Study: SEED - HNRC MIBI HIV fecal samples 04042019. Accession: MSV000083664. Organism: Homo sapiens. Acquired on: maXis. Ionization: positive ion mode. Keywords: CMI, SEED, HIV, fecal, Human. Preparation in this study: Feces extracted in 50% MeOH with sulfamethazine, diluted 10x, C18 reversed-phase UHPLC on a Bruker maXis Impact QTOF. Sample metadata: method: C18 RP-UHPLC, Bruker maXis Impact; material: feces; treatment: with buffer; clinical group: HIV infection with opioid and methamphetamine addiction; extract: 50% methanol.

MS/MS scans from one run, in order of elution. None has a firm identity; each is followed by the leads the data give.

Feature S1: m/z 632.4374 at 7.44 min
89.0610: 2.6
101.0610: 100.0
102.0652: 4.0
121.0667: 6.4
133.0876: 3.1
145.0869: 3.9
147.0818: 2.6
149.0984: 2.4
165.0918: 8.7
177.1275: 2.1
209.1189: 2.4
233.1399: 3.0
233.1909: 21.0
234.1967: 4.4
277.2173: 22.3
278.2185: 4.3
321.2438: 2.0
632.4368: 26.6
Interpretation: Tentatively CCCCCCCCc1ccc(OCCOCCOCCOCCOCCOCCOCCOCCC(=O)OCC)cc1 or a related isomer (C33H58O10, [M+NH4]+). Confidence 0.51.
Annotated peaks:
  101.0610 = C5H9O2+
  121.0667 = C8H9O+
  165.0918 = C10H13O2+
  233.1909 = C16H25O+
  277.2173 = C18H29O2+
  632.4368 = C33H62NO10+ precursor
Candidates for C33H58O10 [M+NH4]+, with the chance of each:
  8% CCC(=O)OCCOCCOCCOCCOCCOCCOCCOCCOc1ccc(C(C)(C)CC(C)(C)C)cc1 (in silico)
  3% CCCCCCCCc1ccc(OCCOCCOCCOCCOCCOCCOCCOCCC(=O)OCC)cc1
  89% none of these

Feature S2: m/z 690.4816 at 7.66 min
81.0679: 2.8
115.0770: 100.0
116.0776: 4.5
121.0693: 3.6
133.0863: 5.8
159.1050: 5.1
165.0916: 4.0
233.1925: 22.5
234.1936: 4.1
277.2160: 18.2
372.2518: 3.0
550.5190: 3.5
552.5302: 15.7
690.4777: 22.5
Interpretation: [M+NH4]+ of C36H64O11; best candidate, uncertain: CCCCCCCCc1ccc(OCCOCCOCCOCCOCCOCCOCCOCCOCCOC(=O)CCC)cc1. Confidence 0.61.
Annotated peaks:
  115.0770 = C6H11O2+
  133.0863 = C6H13O3+
  165.0916 = C10H13O2+
  233.1925 = C16H25O+
  690.4777 = C36H68NO11+ precursor
Candidates, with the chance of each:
  61% CCCCCCCCc1ccc(OCCOCCOCCOCCOCCOCCOCCOCCOCCOC(=O)CCC)cc1 as [M+NH4]+
  6% C=COCCOCCOCCOCCOCCOCCOCCOCCOCCOCCOc1ccc(CCCCCCCC)cc1 as [M+NH4]+
  5% CCCCCCCCc1ccc(OCCOCCOCCOCCOCCOCCOCCOCCOCCOCCOCCN)cc1 as [M+H]+
  28% none of these

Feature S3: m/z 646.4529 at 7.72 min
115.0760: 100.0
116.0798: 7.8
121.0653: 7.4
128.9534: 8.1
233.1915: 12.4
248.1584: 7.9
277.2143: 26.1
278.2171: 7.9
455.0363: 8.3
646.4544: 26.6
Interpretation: [M+NH4]+ of C34H60O10; best candidate, uncertain: CCCCCCCCc1ccc(OCCOCCOCCOCCOCCOCCOCCOCCOC(=O)CCC)cc1. Confidence 0.69.
Annotated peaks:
  115.0760 = C6H11O2+
  121.0653 = C8H9O+
  233.1915 = C16H25O+
  646.4544 = C34H64NO10+ precursor
Candidates, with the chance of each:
  69% CCCCCCCCc1ccc(OCCOCCOCCOCCOCCOCCOCCOCCOC(=O)CCC)cc1 as [M+NH4]+
  5% CCCCCCCCc1ccc(OCCOCCOCCOCCOCCOCCOCCOCCOCCOCCN)cc1 as [M+H]+
  5% C=COCCOCCOCCOCCOCCOCCOCCOCCOCCOc1ccc(CCCCCCCC)cc1 as [M+NH4]+
  21% none of these

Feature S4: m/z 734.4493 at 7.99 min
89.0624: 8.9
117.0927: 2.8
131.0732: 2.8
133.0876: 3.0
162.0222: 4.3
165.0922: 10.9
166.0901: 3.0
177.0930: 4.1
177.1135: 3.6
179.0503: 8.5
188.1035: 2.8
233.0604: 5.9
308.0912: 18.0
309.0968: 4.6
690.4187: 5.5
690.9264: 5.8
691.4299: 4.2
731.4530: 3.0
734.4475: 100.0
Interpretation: Small ions: 133.0876 C6H13O3+, 117.0927 C6H13O2+. Possible markers: 133.0876 (polyethylene glycol unit).

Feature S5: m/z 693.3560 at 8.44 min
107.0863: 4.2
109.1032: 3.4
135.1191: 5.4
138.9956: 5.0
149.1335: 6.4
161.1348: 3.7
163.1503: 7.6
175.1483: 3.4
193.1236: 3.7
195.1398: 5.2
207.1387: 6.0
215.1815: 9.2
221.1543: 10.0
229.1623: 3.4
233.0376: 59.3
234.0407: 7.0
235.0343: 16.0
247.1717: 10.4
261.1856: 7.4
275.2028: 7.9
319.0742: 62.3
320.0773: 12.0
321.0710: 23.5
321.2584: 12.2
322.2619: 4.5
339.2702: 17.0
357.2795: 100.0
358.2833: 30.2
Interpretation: C41H54ClO7+; most likely C41H53ClO7 as [M+H]+. No structure assigned. Confidence 0.85.
Annotated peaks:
  107.0863 = C8H11+
  138.9956 = C7H4ClO+
  149.1335 = C11H17+
  163.1503 = C12H19+
  195.1398 = C12H19O2+
  207.1387 = C13H19O2+
  215.1815 = C16H23+
  221.1543 = C14H21O2+
  233.0376 = C13H10ClO2+
  247.1717 = C16H23O2+
  261.1856 = C17H25O2+
  275.2028 = C18H27O2+
  319.0742 = C17H16ClO4+
  321.2584 = C18H38ClO2+
  339.2702 = C24H35O+
Candidates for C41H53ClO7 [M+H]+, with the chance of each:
  19% CC(CCC(=O)O)C1CCC2C3C(O)CC4CC(OC(=O)C(C)(C)Oc5ccc(C(=O)c6ccc(Cl)cc6)cc5)CCC4(C)C3CCC12C (in silico)
  81% none of these

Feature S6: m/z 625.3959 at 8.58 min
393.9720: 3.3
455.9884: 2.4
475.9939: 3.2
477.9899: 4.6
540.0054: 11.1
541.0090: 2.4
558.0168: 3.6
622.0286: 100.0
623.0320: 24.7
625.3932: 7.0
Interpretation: Tentative composition C34H57O10+. The call may need more than this one scan. Some main peaks are unassigned, so the spectrum may be mixed.

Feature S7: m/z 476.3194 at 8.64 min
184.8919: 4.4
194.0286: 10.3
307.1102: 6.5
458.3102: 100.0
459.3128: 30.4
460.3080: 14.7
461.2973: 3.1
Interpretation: Tentative composition C28H46NO3S+. Confidence 0.53.
Annotated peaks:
  194.0286 = C9H8NO2S+
  458.3102 = C28H44NO2S+

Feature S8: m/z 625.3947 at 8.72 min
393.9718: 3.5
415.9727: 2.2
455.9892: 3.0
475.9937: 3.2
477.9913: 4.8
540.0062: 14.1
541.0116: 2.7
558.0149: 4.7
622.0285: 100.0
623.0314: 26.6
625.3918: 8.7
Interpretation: The ion is C32H58NaO10+. This ion alone may not settle the call. Some main peaks are unassigned, so the spectrum may be mixed.

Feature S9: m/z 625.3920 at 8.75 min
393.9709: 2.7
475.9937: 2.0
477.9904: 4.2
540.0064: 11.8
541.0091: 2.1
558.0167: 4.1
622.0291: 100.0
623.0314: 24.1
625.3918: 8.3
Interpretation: Tentative composition C32H58NaO10+. This ion alone may not settle the call. Some main peaks are unassigned, so the spectrum may be mixed.

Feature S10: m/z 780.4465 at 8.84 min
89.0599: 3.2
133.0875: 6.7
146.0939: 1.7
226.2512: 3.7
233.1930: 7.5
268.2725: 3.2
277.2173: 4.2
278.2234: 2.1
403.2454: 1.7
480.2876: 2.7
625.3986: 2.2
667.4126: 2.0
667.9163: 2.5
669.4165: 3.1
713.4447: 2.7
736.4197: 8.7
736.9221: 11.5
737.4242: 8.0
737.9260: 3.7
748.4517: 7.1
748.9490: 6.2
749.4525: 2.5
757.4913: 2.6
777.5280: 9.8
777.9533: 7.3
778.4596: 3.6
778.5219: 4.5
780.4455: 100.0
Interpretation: Small ions: 133.0875 C6H13O3+, 89.0599 C4H9O2+. Possible markers: 133.0875 (polyethylene glycol unit), 89.0599 (polyethylene glycol unit).

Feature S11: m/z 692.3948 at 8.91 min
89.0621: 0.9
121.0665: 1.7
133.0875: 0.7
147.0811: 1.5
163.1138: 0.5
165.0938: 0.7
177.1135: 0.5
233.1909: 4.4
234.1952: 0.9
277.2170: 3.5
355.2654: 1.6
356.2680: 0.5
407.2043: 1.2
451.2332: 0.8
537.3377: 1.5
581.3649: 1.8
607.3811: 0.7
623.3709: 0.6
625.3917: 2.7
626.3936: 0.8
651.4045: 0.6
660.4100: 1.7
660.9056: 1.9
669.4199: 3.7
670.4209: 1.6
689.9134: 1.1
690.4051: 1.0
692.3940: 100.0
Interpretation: Small ions: 163.1138 C11H15O+, 133.0875 C6H13O3+, 121.0665 C8H9O+.

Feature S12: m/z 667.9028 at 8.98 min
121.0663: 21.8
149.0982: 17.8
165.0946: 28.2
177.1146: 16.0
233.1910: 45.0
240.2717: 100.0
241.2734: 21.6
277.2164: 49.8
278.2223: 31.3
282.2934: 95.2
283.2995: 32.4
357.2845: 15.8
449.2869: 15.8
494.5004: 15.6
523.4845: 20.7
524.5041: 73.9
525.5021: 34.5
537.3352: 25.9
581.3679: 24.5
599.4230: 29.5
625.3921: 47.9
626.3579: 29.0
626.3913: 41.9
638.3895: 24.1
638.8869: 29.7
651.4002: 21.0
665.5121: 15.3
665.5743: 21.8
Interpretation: Small ions: 121.0663 C8H9O+.

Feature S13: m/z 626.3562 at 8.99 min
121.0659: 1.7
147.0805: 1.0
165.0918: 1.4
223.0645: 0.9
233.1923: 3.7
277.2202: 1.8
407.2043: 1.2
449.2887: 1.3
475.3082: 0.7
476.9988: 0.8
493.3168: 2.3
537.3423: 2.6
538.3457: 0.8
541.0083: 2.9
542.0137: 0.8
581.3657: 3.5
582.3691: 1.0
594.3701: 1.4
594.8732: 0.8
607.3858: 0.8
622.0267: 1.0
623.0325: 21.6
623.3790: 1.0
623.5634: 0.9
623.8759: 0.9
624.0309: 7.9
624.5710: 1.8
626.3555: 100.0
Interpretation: Tentative composition C32H52NO11+. A better scan would help confirm this.

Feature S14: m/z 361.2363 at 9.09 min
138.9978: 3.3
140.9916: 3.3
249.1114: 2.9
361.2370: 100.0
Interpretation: Tentative composition C20H34NaO4+.

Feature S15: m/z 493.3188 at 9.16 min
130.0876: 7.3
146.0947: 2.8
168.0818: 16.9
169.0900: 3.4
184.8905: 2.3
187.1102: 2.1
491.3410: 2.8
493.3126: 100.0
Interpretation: Small ions: 130.0876 C6H12NO2+. Formula candidates: C29H41N4O3+, score 0.10.

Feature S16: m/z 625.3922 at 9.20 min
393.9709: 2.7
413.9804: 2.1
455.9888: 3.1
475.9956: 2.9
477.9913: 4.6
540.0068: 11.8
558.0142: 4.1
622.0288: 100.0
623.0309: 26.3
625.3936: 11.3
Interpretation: Tentative composition C32H58NaO10+. This ion alone may not settle the call. Some main peaks are unassigned, so the spectrum may be mixed.

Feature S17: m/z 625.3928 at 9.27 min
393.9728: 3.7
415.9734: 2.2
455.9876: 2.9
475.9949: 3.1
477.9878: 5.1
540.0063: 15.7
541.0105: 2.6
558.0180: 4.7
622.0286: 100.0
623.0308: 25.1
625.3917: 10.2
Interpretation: Tentative composition C32H58NaO10+. This ion alone may not settle the call. Some main peaks are unassigned, so the spectrum may be mixed.

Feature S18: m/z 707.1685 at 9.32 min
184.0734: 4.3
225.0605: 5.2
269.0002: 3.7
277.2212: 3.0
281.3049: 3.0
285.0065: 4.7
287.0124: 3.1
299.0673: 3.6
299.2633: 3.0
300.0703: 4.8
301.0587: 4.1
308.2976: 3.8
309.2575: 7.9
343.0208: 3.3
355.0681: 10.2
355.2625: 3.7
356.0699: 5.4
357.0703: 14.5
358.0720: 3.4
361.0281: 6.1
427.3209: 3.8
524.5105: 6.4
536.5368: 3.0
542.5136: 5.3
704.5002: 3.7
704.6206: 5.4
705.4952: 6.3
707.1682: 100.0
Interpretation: Reads as siloxane background ion. A better scan would help confirm this. Confidence 0.93.

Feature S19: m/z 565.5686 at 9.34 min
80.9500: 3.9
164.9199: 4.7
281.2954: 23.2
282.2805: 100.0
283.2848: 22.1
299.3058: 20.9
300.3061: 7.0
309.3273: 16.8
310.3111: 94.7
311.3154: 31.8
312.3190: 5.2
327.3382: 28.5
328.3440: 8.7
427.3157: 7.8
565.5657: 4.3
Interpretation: Tentative composition C36H73N2O2+. The call may need more than this one scan.
